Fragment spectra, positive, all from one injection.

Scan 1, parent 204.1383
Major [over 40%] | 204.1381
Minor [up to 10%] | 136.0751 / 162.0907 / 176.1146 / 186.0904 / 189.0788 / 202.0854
Ion formula probably C13H18NO+. Observed at 4.0 min.

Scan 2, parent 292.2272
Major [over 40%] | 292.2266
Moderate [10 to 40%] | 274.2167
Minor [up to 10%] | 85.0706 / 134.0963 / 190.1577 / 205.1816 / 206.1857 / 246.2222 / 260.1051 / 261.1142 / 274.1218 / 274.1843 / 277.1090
Likely formula C18H29NO2 ([M+H]+, ion C18H30NO2+). Observed at 4.0 min.
Peaks: 134.0963 C9H12N+ | 205.1816 C14H23N+• | 246.2222 C17H28N+ (loss of CH2O2) | 274.2167 C18H28NO+ (loss of H2O) | 292.2266 C18H30NO2+ precursor

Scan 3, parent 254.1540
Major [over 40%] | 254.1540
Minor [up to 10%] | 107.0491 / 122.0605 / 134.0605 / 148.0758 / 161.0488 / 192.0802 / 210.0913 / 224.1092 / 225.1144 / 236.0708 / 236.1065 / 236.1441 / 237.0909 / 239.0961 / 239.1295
Likely formula C17H19NO ([M+H]+, ion C17H20NO+). Observed at 4.0 min.
Peaks: 107.0491 C7H7O+ | 122.0605 C7H8NO+ | 134.0605 C8H8NO+ | 148.0758 C9H10NO+ | 192.0802 C14H10N+ (loss of C3H10O) | 210.0913 C14H12NO+ (loss of C3H8) | 225.1144 C15H15NO+• | 236.1441 C17H18N+ (loss of H2O) | 254.1540 C17H20NO+ precursor

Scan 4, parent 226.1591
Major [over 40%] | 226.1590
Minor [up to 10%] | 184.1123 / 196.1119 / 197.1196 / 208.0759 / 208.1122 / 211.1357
The ion is C16H20N+. Observed at 4.0 min.
Peaks: 184.1123 C13H14N+ (loss of C3H6) | 196.1119 C14H14N+ (loss of C2H6) | 197.1196 C14H15N+• | 211.1357 C15H17N+• | 226.1590 C16H20N+ precursor

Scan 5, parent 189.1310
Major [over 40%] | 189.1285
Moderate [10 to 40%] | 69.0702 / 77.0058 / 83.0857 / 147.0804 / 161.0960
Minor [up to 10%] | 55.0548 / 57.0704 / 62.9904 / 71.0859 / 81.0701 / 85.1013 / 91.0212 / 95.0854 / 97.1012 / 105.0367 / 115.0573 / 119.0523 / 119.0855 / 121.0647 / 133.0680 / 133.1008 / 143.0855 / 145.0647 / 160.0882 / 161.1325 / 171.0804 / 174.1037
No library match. No confident formula. Losses from the precursor: C4H8 to 133.0680. Fragments with one fitting formula: 97.1012 C7H13+, 85.1013 C6H13+, 83.0857 C6H11+, 71.0859 C5H11+, 69.0702 C5H9+, 57.0704 C4H9+, 55.0548 C4H7+. Observed at 4.0 min.

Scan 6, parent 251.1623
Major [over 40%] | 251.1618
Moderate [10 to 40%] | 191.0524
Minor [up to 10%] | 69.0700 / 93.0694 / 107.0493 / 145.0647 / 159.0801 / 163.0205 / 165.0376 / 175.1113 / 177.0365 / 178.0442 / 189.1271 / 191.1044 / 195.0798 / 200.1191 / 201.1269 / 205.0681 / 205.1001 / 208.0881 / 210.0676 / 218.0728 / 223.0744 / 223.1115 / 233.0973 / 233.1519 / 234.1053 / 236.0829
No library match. No confident formula. Losses from the precursor: H2O to 233.1519. Observed at 4.1 min.

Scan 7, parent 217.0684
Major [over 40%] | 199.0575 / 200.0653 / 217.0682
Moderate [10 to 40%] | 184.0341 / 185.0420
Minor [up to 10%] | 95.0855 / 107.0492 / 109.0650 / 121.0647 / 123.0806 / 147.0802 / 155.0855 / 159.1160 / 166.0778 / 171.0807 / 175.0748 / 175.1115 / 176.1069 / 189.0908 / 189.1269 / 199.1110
Likely formula C13H12OS ([M+H]+, ion C13H13OS+). Observed at 4.1 min.
Peaks: 107.0492 C7H7O+ | 155.0855 C12H11+ (loss of CH2OS) | 184.0341 C12H8S+• | 185.0420 C12H9S+ (loss of CH4O) | 199.0575 C13H11S+ (loss of H2O) | 200.0653 C13H12S+• | 217.0682 C13H13OS+ precursor

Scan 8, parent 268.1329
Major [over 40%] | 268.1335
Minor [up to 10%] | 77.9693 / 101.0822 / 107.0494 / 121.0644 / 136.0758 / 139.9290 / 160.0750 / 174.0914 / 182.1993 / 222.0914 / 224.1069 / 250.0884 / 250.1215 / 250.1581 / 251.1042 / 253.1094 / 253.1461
Ion formula probably C17H18NO2+. Observed at 4.3 min.
Peaks: 107.0494 C7H7O+ | 121.0644 C8H9O+ | 136.0758 C8H10NO+ | 160.0750 C10H10NO+ | 174.0914 C11H12NO+ (loss of C6H6O) | 222.0914 C15H12NO+ (loss of C2H6O) | 224.1069 C15H14NO+ (loss of C2H4O) | 253.1094 C16H15NO2+• | 268.1335 C17H18NO2+ precursor

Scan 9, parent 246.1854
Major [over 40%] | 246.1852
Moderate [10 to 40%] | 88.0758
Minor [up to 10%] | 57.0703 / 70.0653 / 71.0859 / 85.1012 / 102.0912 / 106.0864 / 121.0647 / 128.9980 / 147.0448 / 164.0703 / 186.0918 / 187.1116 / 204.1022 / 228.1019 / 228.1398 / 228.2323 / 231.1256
Ion formula probably C16H24NO+. This scan alone may not settle the call. Observed at 4.3 min.

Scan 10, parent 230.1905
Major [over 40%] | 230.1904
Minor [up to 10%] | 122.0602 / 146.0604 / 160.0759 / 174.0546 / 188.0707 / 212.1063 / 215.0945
The ion is C16H24N+. Another ion of the same compound would help confirm this. Observed at 4.3 min.

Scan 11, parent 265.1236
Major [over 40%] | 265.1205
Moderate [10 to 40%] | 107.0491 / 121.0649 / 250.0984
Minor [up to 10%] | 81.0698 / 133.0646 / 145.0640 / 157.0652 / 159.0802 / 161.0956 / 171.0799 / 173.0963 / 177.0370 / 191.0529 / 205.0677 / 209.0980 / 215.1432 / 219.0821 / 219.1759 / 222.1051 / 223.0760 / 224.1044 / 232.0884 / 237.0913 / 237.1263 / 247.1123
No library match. No confident formula. Losses from the precursor: H2O to 247.1123, C2H4 to 237.0913, C3H6 to 223.0760, C2H6O to 219.0821. Fragments with one fitting formula: 121.0649 C8H9O+, 107.0491 C7H7O+, 81.0698 C6H9+. Observed at 4.4 min.

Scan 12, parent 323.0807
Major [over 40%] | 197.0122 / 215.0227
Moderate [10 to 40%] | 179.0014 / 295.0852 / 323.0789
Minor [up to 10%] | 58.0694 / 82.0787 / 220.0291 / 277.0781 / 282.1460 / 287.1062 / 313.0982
Likely metal adduct ion. Observed at 4.4 min.

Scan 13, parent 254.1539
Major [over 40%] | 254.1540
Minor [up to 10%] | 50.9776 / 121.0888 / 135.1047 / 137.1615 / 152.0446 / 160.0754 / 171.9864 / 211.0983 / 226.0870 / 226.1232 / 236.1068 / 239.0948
Likely formula C17H19NO ([M+H]+, ion C17H20NO+). Observed at 4.4 min.
Peaks: 121.0888 C8H11N+• | 135.1047 C9H13N+• | 160.0754 C10H10NO+ (loss of C7H10) | 211.0983 C14H13NO+• | 226.1232 C15H16NO+ (loss of C2H4) | 254.1540 C17H20NO+ precursor

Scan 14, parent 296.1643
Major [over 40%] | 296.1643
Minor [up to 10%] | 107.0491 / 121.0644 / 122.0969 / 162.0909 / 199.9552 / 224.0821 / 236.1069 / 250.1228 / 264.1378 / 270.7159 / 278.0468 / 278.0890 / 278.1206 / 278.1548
Likely formula C19H21NO2 ([M+H]+, ion C19H22NO2+). Observed at 4.5 min.
Peaks: 107.0491 C7H7O+ | 121.0644 C8H9O+ | 122.0969 C8H12N+ | 162.0909 C10H12NO+ | 236.1069 C16H14NO+ (loss of C3H8O) | 250.1228 C17H16NO+ (loss of C2H6O) | 264.1378 C18H18NO+ (loss of CH4O) | 278.1548 C19H20NO+ (loss of H2O) | 296.1643 C19H22NO2+ precursor
Chance of each structure for C19H21NO2 [M+H]+: COc1ccccc1CN1C2C3C4CC5C6C4C2C6C1(O)C53 (0.04) | COc1ccc(CN2C3C4C5CC6C7C5C3C7C2(O)C64)cc1 (0.04) | Cc1cccc2c1Oc1ccccc1C1(O)CCN(C)CC21 (0.03) | something else (0.89)

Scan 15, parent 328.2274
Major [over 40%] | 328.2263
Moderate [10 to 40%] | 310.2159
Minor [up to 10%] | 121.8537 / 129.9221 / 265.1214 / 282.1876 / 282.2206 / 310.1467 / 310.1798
Tentatively butorphanol, Oc1ccc2c(c1)C13CCCCC1(O)C(C2)N(CC1CCC1)CC3 (C21H29NO2, [M+H]+). Observed at 4.5 min.

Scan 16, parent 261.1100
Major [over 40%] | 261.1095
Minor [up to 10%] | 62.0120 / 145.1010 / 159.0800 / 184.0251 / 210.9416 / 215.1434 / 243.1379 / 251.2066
Ion formula probably C13H18NaO4+. Another ion of the same compound would help confirm this. Observed at 4.5 min.

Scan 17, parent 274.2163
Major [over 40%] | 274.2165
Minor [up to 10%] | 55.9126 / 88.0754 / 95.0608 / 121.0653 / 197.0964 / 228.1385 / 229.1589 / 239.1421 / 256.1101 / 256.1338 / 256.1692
Ion formula probably C18H28NO+. Another ion of the same compound would help confirm this. Observed at 4.5 min.

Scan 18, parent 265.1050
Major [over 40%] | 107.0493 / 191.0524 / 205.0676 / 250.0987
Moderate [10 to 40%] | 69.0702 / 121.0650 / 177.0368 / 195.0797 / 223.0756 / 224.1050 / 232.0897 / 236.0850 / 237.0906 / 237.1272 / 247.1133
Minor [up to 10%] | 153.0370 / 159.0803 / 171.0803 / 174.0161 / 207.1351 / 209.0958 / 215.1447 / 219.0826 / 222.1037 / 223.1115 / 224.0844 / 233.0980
Ion formula probably C12H18NaO5+. This scan alone may not settle the call. Observed at 4.6 min.

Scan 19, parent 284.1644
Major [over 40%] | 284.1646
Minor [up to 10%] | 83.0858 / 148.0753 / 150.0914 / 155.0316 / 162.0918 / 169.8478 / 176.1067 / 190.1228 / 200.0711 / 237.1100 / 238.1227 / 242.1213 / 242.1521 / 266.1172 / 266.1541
Likely formula C18H21NO2 ([M+H]+, ion C18H22NO2+). Observed at 4.6 min.
Peaks: 83.0858 C6H11+ | 148.0753 C9H10NO+ | 150.0914 C9H12NO+ | 162.0918 C10H12NO+ | 176.1067 C11H14NO+ | 190.1228 C12H16NO+ (loss of C6H6O) | 200.0711 C12H10NO2+ (loss of C6H12) | 238.1227 C16H16NO+ (loss of C2H6O) | 266.1541 C18H20NO+ (loss of H2O) | 284.1646 C18H22NO2+ precursor

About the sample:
Source given for the study: environmental samples
Instrument: Q Exactive
Method: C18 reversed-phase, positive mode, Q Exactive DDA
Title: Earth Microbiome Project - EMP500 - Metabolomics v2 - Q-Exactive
